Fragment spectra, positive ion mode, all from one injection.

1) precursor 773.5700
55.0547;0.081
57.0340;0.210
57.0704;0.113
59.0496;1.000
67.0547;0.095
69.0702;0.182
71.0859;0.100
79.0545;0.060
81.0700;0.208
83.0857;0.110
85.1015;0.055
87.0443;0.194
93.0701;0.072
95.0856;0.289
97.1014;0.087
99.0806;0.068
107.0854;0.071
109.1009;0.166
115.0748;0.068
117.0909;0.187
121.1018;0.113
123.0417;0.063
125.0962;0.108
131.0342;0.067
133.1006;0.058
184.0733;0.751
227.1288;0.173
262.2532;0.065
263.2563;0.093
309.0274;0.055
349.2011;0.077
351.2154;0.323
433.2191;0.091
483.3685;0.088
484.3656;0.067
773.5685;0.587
Small ions: 109.1009 C8H13+, 107.0854 C8H11+, 99.0806 C6H11O+, 97.1014 C7H13+, 95.0856 C7H11+, 93.0701 C7H9+, 87.0443 C4H7O2+, 85.1015 C6H13+, 83.0857 C6H11+, 81.0700 C6H9+, 79.0545 C6H7+, 71.0859 C5H11+, 69.0702 C5H9+, 67.0547 C5H7+, 59.0496 C3H7O+, 57.0704 C4H9+, 57.0340 C3H5O+, 55.0547 C4H7+. No confident formula. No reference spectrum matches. Elutes at 7.4 min.

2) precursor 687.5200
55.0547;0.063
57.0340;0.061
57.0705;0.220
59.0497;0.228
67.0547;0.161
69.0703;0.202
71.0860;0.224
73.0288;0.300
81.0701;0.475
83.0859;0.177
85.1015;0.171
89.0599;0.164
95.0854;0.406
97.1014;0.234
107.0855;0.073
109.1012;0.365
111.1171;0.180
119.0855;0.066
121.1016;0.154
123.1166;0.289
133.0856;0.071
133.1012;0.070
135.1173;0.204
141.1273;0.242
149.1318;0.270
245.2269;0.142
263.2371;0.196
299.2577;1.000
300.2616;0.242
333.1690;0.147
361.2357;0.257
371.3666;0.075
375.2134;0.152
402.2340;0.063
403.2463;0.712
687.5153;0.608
Ranked ion formulas (unconfirmed): C42H71O7+ (91% of fragment height). The first would be C42H70O7 as [M+H]+. Assuming C42H71O7+: main product ions: 403.2463 C24H35O5+, 371.3666 C27H47+, 333.1690 C19H25O5+, 299.2577 C18H35O3+, 263.2371 C18H31O+, 245.2269 C18H29+, 149.1318 C11H17+, 141.1273 C9H17O+, 135.1173 C10H15+, 123.1166 C9H15+, 119.0855 C9H11+, 111.1171 C8H15+, 109.1012 C8H13+, 107.0855 C8H11+, 97.1014 C7H13+, 95.0854 C7H11+, 85.1015 C6H13+, 83.0859 C6H11+, 81.0701 C6H9+, 73.0288 C3H5O2+, 71.0860 C5H11+, 69.0703 C5H9+, 67.0547 C5H7+, 59.0497 C3H7O+, 57.0705 C4H9+, 57.0340 C3H5O+, 55.0547 C4H7+. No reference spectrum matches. Elutes at 7.5 min.

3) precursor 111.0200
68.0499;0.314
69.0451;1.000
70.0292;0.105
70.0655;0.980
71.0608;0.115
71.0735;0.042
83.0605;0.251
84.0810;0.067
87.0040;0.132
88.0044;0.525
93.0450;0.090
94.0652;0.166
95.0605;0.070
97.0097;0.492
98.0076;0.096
No confident formula. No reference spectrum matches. Elutes at 7.5 min.

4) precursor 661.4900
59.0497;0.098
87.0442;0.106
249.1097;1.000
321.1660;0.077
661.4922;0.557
Small ions: 87.0442 C4H7O2+, 59.0497 C3H7O+. No confident formula. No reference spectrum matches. Elutes at 7.4 min.

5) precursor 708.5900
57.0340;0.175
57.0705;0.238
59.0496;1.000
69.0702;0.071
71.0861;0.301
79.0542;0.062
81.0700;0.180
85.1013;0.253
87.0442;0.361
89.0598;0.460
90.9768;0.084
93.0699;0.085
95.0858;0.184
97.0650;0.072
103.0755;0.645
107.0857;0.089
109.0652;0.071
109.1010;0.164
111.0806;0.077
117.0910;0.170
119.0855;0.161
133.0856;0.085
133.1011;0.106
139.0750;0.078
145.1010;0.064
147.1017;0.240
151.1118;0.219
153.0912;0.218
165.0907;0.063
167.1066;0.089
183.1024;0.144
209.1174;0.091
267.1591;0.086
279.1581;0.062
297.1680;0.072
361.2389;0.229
Small ions: 151.1118 C10H15O+, 147.1017 C7H15O3+, 145.1010 C11H13+, 119.0855 C9H11+, 111.0806 C7H11O+, 109.1010 C8H13+, 109.0652 C7H9O+, 107.0857 C8H11+, 103.0755 C5H11O2+, 97.0650 C6H9O+, 95.0858 C7H11+, 93.0699 C7H9+, 89.0598 C4H9O2+, 87.0442 C4H7O2+, 85.1013 C6H13+, 81.0700 C6H9+, 79.0542 C6H7+, 71.0861 C5H11+, 69.0702 C5H9+, 59.0496 C3H7O+, 57.0705 C4H9+, 57.0340 C3H5O+. Possible markers: 89.0598 (polyethylene glycol unit). Ranked ion formulas (unconfirmed): C46H78NO4+ (100% of fragment height). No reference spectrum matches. Elutes at 7.5 min.

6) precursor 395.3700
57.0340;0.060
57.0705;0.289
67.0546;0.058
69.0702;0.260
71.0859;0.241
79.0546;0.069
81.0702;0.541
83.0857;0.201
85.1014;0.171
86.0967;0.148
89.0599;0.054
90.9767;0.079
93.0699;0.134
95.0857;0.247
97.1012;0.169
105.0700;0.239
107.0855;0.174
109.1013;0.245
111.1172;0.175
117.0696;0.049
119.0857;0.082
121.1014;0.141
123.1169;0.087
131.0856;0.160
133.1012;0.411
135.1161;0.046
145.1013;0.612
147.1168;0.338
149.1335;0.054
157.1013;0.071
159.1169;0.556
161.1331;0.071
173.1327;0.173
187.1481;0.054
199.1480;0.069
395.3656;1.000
Small ions: 173.1327 C13H17+, 161.1331 C12H17+, 159.1169 C12H15+, 157.1013 C12H13+, 147.1168 C11H15+, 145.1013 C11H13+, 131.0856 C10H11+, 123.1169 C9H15+, 119.0857 C9H11+, 117.0696 C9H9+, 111.1172 C8H15+, 109.1013 C8H13+, 107.0855 C8H11+, 105.0700 C8H9+, 97.1012 C7H13+, 95.0857 C7H11+, 93.0699 C7H9+, 89.0599 C4H9O2+, 86.0967 C5H12N+, 85.1014 C6H13+, 83.0857 C6H11+, 81.0702 C6H9+, 79.0546 C6H7+, 71.0859 C5H11+, 69.0702 C5H9+, 67.0546 C5H7+, 57.0705 C4H9+, 57.0340 C3H5O+. Possible markers: 86.0967 (leucine or isoleucine immonium). No confident formula. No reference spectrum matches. Elutes at 7.5 min.

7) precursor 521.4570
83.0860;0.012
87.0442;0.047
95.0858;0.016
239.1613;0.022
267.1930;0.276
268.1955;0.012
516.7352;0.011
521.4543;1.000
Small ions: 95.0858 C7H11+, 87.0442 C4H7O2+. No confident formula. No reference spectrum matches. Elutes at 7.4 min.

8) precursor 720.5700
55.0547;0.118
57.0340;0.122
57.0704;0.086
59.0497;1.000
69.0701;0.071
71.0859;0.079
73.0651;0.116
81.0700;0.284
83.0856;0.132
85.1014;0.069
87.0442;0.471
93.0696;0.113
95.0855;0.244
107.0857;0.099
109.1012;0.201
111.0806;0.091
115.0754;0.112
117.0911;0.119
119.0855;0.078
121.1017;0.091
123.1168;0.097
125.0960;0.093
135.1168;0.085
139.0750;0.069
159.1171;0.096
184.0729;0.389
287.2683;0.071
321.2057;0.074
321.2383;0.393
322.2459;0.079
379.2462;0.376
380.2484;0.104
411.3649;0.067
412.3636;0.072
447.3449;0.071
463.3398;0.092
Small ions: 159.1171 C12H15+, 135.1168 C10H15+, 123.1168 C9H15+, 119.0855 C9H11+, 117.0911 C6H13O2+, 115.0754 C6H11O2+, 111.0806 C7H11O+, 109.1012 C8H13+, 107.0857 C8H11+, 95.0855 C7H11+, 93.0696 C7H9+, 87.0442 C4H7O2+, 85.1014 C6H13+, 83.0856 C6H11+, 81.0700 C6H9+, 73.0651 C4H9O+, 71.0859 C5H11+, 69.0701 C5H9+, 59.0497 C3H7O+, 57.0704 C4H9+, 57.0340 C3H5O+, 55.0547 C4H7+. No confident formula. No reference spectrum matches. Elutes at 7.4 min.

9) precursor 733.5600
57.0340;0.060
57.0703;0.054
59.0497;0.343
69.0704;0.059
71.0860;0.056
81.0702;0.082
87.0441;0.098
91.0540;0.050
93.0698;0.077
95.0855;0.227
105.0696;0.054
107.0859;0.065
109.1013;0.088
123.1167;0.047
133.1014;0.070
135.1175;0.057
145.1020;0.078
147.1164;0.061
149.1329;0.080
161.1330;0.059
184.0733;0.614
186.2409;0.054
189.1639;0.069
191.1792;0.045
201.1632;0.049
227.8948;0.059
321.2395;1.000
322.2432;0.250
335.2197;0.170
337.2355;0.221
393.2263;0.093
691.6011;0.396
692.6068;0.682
Small ions: 161.1330 C12H17+, 149.1329 C11H17+, 147.1164 C11H15+, 145.1020 C11H13+, 135.1175 C10H15+, 109.1013 C8H13+, 107.0859 C8H11+, 105.0696 C8H9+, 95.0855 C7H11+, 93.0698 C7H9+, 87.0441 C4H7O2+, 81.0702 C6H9+, 71.0860 C5H11+, 69.0704 C5H9+, 59.0497 C3H7O+, 57.0703 C4H9+, 57.0340 C3H5O+. No confident formula. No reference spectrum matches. Elutes at 7.4 min.

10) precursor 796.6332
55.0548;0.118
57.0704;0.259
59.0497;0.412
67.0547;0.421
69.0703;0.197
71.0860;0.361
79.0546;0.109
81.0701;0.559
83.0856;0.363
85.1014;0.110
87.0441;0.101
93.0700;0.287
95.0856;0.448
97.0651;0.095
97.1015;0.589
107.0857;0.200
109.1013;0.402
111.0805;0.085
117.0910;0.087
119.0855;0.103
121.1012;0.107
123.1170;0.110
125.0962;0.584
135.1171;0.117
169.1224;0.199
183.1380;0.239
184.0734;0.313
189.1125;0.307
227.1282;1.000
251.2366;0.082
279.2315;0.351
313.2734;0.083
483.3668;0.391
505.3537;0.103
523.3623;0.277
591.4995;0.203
Small ions: 135.1171 C10H15+, 123.1170 C9H15+, 119.0855 C9H11+, 111.0805 C7H11O+, 109.1013 C8H13+, 107.0857 C8H11+, 97.1015 C7H13+, 97.0651 C6H9O+, 95.0856 C7H11+, 93.0700 C7H9+, 87.0441 C4H7O2+, 85.1014 C6H13+, 83.0856 C6H11+, 81.0701 C6H9+, 79.0546 C6H7+, 71.0860 C5H11+, 69.0703 C5H9+, 67.0547 C5H7+, 59.0497 C3H7O+, 57.0704 C4H9+, 55.0548 C4H7+. No confident formula. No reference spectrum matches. Elutes at 7.4 min.

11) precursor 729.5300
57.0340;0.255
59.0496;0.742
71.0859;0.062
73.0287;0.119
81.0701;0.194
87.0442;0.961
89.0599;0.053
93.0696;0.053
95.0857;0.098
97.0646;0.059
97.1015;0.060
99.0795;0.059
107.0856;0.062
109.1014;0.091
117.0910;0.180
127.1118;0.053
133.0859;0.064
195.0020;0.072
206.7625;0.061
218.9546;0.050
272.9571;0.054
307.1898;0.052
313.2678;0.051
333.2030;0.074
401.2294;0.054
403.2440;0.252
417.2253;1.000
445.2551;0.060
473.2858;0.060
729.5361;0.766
Small ions: 127.1118 C8H15O+, 109.1014 C8H13+, 107.0856 C8H11+, 97.1015 C7H13+, 95.0857 C7H11+, 93.0696 C7H9+, 89.0599 C4H9O2+, 87.0442 C4H7O2+, 81.0701 C6H9+, 73.0287 C3H5O2+, 71.0859 C5H11+, 59.0496 C3H7O+, 57.0340 C3H5O+. No confident formula. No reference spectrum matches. Elutes at 7.4 min.

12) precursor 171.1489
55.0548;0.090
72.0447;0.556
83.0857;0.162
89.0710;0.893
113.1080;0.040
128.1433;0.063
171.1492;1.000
Ion C9H19N2O+, likely [M+H]+ of C9H18N2O; structure open. Elutes at 7.5 min.
Chance of each structure for C9H18N2O [M+H]+: 3-Cyclohexyl-1,1-dimethylurea, CN(C)C(=O)NC1CCCCC1 28%; something else 72%
Annotated peaks: 55.0548 C4H7+; 72.0447 C3H6NO+ (C6H13N lost); 83.0857 C6H11+ (C3H8N2O lost); 89.0710 C3H9N2O+ (C6H10 lost); 113.1080 C6H13N2+ (C3H6O lost); 128.1433 C8H18N+ (HNCO lost); 171.1492 C9H19N2O+ precursor

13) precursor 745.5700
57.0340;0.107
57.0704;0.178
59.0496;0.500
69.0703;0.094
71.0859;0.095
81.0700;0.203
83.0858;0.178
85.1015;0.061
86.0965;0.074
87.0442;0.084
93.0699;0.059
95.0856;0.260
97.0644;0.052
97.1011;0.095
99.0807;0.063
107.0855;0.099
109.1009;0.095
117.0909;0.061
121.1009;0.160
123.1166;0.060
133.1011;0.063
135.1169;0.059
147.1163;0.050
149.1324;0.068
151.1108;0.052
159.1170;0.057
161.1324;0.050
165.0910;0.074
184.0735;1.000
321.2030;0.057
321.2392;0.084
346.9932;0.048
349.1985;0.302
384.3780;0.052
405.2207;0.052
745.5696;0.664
Small ions: 161.1324 C12H17+, 159.1170 C12H15+, 149.1324 C11H17+, 135.1169 C10H15+, 123.1166 C9H15+, 109.1009 C8H13+, 107.0855 C8H11+, 99.0807 C6H11O+, 97.1011 C7H13+, 95.0856 C7H11+, 93.0699 C7H9+, 87.0442 C4H7O2+, 86.0965 C5H12N+, 85.1015 C6H13+, 83.0858 C6H11+, 81.0700 C6H9+, 71.0859 C5H11+, 69.0703 C5H9+, 59.0496 C3H7O+, 57.0704 C4H9+, 57.0340 C3H5O+. No confident formula. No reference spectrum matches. Elutes at 7.4 min.

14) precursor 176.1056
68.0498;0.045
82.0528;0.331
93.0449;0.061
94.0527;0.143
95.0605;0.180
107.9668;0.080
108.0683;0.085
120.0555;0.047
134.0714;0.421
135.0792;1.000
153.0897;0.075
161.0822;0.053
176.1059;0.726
Small ions: 134.0714 C7H8N3+. No confident formula. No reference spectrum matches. Elutes at 7.5 min.

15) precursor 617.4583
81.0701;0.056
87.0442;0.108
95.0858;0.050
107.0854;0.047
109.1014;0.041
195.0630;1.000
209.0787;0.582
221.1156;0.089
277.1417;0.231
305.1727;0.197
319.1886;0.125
Small ions: 87.0442 C4H7O2+, 81.0701 C6H9+. No confident formula. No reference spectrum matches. Elutes at 7.4 min.

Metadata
Organism or sample type: Homo sapiens
MS platform: Q Exactive
Clinical group: healthy
Material: anal region
Extract: ethanol-water (9:1)
Method: C18 positive ESI, Q Exactive
Title: Amerindians UrbanizationGradient
MassIVE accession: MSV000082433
